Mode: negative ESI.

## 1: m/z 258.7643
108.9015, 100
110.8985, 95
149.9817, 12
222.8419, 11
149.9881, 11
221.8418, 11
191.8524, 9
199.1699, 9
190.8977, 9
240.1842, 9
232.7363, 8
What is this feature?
Likely inorganic or metal-containing ion. Estimated probability 0.80. The spectrum may be mixed. tR 303 s. Energy setting: 35.

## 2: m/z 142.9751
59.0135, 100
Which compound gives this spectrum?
Tentative composition C2H4ClO5-. This ion alone may not settle the call. Estimated probability 0.83. The spectrum may be mixed. tR 310 s. Energy setting: 35.

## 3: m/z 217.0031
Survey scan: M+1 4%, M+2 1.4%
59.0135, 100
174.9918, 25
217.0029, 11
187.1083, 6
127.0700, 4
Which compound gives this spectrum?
Precursor loses C2H2O to 174.9918. Formula candidates: C4H11O6P2- 0.11. tR 311 s. Energy setting: 35.

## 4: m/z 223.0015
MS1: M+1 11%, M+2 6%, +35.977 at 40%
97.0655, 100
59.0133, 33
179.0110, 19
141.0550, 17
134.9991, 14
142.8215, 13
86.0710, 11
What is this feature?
Precursor loses CO2 to 179.0110. tR 315 s. Energy setting: 35.

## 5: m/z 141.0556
59.0135, 100 "C2H3O2-"
Which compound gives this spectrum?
Likely formula C7H10O3 ([M-H]-, ion C7H9O3-). Estimated probability 0.75. The spectrum may be mixed. tR 316 s. Energy setting: 35.
Structure candidates for C7H10O3 [M-H]-, most likely first: 2-(3-oxocyclopentyl)acetic acid, O=C(O)CC1CCC(=O)C1 23% | none of these 77%

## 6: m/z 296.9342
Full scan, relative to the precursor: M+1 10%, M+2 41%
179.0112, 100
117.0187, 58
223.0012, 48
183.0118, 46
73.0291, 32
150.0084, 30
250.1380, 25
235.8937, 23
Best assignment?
Unassigned. tR 317 s. Energy setting: 35.

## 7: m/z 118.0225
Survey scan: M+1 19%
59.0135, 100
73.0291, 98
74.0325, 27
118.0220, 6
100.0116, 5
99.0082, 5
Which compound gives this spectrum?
Tentatively Succinic acid, O=C(O)CCC(=O)O (C4H6O4, [M-H]-). The selected precursor is its M+1 isotope peak. Estimated probability 0.65. tR 319 s. Energy setting: 35.

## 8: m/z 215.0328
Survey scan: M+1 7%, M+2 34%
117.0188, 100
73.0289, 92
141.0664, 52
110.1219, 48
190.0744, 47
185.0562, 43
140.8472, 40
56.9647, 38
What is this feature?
Tentative composition C5H12O7P-. Much of the strong signal is not assigned to this ion. tR 320 s. Energy setting: 35.

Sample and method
Sample origin: Vibrio cholerae
Instrument: Thermo Fusion Orbitrap
Material: bacterial cells
Method: hilic neg
Strain: N16961 background
This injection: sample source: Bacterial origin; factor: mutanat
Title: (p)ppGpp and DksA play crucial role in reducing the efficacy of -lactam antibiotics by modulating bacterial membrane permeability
